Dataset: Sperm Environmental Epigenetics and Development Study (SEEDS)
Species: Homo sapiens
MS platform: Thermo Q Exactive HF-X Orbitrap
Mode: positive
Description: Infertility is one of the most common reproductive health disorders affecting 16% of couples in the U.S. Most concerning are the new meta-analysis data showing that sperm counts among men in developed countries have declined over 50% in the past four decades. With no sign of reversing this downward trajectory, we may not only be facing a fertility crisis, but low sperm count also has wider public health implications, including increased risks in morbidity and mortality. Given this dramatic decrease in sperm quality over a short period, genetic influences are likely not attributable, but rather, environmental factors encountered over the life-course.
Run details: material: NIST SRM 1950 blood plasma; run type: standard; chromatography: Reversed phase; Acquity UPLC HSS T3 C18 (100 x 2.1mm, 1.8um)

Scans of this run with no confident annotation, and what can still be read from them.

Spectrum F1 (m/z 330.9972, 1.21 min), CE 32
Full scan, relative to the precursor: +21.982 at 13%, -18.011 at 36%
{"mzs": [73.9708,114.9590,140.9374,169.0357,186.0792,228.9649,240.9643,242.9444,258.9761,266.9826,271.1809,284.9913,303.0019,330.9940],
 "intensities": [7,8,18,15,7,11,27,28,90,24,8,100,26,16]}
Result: Reads as inorganic or metal-containing ion. Estimated probability 0.80.

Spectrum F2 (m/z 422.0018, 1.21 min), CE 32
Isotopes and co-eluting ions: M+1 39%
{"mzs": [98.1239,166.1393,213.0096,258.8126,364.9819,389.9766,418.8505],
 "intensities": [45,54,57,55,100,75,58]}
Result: Reads as inorganic or metal-containing ion. Estimated probability 0.65.

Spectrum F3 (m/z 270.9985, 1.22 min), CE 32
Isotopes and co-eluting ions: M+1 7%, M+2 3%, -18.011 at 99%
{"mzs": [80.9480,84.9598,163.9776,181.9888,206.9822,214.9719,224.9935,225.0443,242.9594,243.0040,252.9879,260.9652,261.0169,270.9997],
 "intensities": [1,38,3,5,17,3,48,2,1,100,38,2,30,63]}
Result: Reads as calcium adduct ion (CaC6H7N4O6+). Estimated probability 0.55.

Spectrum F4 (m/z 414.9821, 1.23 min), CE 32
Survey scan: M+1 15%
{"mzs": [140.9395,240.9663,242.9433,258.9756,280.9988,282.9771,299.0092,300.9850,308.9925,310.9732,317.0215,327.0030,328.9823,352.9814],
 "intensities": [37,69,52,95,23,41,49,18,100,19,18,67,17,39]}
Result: Reads as inorganic or metal-containing ion. Estimated probability 0.80.

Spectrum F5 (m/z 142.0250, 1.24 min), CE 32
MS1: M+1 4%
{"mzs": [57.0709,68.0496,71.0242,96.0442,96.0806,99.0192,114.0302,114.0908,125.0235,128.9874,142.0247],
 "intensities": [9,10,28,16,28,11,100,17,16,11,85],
 "annotation": ["","","C2H3N2O+ (C2HNO2 lost)","","","C3H3N2O2+ (HNCO lost)","C3H4N3O2+ (CO lost)","","","","C4H4N3O3+ precursor"]}
Result: C4H4N3O3+; most likely C4H3N3O3 as [M+H]+. No structure assigned. Estimated probability 0.73.
Possible structures for C4H3N3O3 [M+H]+ (probability): 4,6-dioxo-1H-1,3,5-triazine-2-carbaldehyde, O=Cc1nc(=O)[nH]c(=O)[nH]1 (14%); NC1=NC(=O)NC(=O)C1=O (in silico) (7%); 5-imino-1,3-diazinane-2,4,6-trione, N=C1C(=O)NC(=O)NC1=O (4%); 5-nitroso-1H-pyrimidine-2,4-dione, O=Nc1c[nH]c(=O)[nH]c1=O (3%); other (72%)

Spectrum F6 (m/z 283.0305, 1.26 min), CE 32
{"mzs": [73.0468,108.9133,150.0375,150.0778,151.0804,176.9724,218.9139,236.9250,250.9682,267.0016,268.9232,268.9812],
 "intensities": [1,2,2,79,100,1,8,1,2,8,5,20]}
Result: Reads as inorganic or metal-containing ion. This scan alone may not settle the call. Estimated probability 0.78. The spectrum may be mixed.

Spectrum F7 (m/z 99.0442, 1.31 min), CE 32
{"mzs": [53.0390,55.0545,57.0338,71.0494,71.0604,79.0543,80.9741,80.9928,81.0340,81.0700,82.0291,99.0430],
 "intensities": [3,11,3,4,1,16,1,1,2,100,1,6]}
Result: C5H7O2+; most likely C5H6O2 as [M+H]+. No structure assigned. Some main peaks are unassigned, so the spectrum may be mixed. The spectrum may be mixed.

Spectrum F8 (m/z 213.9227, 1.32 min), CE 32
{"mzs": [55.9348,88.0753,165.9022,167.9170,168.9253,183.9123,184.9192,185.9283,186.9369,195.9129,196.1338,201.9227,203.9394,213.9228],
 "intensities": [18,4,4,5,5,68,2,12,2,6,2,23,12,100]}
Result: Reads as inorganic or metal-containing ion. Estimated probability 0.80.

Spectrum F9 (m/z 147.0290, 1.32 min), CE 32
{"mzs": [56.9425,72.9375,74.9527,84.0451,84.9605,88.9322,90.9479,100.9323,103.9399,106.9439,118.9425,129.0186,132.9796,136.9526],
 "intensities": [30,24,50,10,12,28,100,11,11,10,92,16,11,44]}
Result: The ion is C5H7O5+. Some main peaks are unassigned, so the spectrum may be mixed. The spectrum may be mixed.

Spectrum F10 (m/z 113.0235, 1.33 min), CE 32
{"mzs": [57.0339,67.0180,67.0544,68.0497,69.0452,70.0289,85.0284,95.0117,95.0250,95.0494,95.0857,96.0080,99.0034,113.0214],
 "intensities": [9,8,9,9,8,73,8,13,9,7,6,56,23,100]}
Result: The ion is C5H5O3+. This scan alone may not settle the call. The spectrum may be mixed.

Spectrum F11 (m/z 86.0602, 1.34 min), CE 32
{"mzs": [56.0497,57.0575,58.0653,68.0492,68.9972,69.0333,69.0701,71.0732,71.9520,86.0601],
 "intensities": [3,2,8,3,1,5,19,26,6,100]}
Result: C4H8NO+; most likely C4H7NO as [M+H]+. No structure assigned. The spectrum may be mixed.

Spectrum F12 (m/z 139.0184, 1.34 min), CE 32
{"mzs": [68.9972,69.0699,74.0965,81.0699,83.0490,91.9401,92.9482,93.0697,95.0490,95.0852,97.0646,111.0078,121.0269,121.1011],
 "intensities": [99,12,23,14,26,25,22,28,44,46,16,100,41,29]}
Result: Not annotated. The spectrum may be mixed.

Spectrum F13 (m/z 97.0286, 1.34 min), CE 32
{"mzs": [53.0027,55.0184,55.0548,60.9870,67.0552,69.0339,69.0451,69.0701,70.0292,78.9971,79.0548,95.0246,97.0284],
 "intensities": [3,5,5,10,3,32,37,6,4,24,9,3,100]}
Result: Best ion formula, uncertain: C5H5O2+. This scan alone may not settle the call. The spectrum may be mixed.

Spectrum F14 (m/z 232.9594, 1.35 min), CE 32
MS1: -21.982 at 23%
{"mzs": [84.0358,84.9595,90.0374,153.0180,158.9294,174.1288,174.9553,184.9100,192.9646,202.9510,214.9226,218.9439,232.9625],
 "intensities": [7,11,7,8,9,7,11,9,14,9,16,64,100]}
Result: Reads as inorganic or metal-containing ion. Estimated probability 0.80.

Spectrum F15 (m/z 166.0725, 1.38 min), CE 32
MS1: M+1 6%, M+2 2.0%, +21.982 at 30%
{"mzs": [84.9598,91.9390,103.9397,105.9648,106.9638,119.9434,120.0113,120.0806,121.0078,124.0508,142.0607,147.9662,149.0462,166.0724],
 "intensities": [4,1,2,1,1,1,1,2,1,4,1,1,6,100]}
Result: C6H8N5O+; most likely C6H7N5O as [M+H]+. No structure assigned.

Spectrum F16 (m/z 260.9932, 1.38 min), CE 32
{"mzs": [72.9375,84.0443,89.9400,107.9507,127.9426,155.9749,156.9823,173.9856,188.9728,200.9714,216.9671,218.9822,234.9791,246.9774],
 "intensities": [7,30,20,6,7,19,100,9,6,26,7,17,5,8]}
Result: Reads as inorganic or metal-containing ion. Estimated probability 0.80.

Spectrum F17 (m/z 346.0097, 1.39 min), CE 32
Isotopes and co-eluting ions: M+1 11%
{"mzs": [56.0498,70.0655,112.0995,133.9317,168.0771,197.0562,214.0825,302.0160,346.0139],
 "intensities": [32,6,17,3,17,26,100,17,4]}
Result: Reads as iron adduct ion (FeC10H14N2O8+). This scan alone may not settle the call. Estimated probability 0.70.

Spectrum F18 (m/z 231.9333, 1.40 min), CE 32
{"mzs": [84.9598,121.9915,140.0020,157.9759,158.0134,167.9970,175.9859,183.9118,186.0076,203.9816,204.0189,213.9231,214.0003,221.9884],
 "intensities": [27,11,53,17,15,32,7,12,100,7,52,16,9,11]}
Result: Reads as inorganic or metal-containing ion. This scan alone may not settle the call. Estimated probability 0.78. The spectrum may be mixed.

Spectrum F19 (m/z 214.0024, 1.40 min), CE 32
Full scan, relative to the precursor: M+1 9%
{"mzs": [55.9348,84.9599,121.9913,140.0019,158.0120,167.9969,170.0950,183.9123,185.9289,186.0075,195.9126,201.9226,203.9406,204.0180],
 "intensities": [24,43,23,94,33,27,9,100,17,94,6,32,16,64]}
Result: Neutral losses: CO to 186.0075, CH2O2 to 167.9969, C2H2O3 to 140.0019, C5H7NO3 to 84.9599.

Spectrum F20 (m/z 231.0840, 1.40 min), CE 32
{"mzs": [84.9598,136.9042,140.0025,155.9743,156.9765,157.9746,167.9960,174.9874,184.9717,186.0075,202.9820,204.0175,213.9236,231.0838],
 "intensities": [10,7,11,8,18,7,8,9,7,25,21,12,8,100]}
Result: Reads as inorganic or metal-containing ion. This scan alone may not settle the call. Estimated probability 0.78. The spectrum may be mixed.

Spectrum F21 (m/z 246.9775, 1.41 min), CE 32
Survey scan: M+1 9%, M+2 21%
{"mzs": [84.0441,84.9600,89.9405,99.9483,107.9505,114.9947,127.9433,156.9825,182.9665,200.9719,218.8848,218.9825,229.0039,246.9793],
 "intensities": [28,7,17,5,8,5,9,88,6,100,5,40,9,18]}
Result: Reads as inorganic or metal-containing ion. Estimated probability 0.80.

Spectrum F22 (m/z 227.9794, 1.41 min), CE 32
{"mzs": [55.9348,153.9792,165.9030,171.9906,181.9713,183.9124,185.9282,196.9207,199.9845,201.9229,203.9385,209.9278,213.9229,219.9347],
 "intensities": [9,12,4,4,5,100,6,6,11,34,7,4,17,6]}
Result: Reads as inorganic or metal-containing ion. Estimated probability 0.80. The spectrum may be mixed.

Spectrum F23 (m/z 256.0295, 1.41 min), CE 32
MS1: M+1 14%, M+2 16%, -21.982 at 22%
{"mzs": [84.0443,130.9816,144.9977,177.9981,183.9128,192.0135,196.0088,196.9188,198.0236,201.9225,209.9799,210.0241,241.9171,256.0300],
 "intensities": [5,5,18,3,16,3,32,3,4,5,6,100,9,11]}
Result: Neutral losses: CH2O2 to 210.0241, C2H4O2 to 196.0088.

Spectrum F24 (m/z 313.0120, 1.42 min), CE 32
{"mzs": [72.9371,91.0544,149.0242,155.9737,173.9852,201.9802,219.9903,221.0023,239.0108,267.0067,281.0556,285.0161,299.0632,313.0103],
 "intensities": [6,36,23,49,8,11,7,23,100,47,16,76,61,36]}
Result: Neutral losses: CO to 285.0161, CH2O2 to 267.0067, C2H2O3 to 239.0108. Low-mass fragments fit 91.0544 C7H7+. Often a marker: 91.0544 (benzyl or tropylium); isomers are possible. The spectrum may be mixed.

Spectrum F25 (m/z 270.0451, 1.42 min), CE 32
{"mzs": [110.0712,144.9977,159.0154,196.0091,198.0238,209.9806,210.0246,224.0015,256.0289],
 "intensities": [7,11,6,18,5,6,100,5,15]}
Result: Neutral losses: C2H4O2 to 210.0246.

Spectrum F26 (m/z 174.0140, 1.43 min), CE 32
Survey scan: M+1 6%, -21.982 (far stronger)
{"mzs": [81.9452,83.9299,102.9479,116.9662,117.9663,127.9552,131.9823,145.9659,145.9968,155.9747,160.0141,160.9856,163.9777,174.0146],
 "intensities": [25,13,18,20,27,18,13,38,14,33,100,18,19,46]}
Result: Reads as inorganic or metal-containing ion. Estimated probability 0.80.

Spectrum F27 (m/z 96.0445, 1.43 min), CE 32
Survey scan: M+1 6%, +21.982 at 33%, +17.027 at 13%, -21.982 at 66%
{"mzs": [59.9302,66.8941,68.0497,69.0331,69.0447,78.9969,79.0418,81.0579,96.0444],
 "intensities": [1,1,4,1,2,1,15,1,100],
 "annotation": ["","","C4H6N+ (CO lost)","C4H5O+ (HCN lost)","","","C5H5N+•","","C5H6NO+ precursor"]}
Result: [M+H]+ of C5H5NO; best candidate, uncertain: Pyridine-N-oxide, [O-][n+]1ccccc1. Estimated probability 0.57.
Possible structures for C5H5NO [M+H]+ (probability): Pyridine-N-oxide, [O-][n+]1ccccc1 (57%); N-cyclopenta-2,4-dien-1-ylidenehydroxylamine, ON=C1C=CC=C1 (22%); other (21%)

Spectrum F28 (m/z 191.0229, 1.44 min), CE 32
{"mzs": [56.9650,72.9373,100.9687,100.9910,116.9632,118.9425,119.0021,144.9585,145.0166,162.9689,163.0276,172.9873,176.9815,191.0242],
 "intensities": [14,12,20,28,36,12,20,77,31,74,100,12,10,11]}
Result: Reads as inorganic or metal-containing ion. Estimated probability 0.80. The spectrum may be mixed.

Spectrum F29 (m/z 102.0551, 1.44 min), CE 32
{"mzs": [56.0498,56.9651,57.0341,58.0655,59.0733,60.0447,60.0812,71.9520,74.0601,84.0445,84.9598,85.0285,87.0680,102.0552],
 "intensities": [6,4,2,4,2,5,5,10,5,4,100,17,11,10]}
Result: The ion is C4H8NO2+. Some main peaks are unassigned, so the spectrum may be mixed. The spectrum may be mixed.
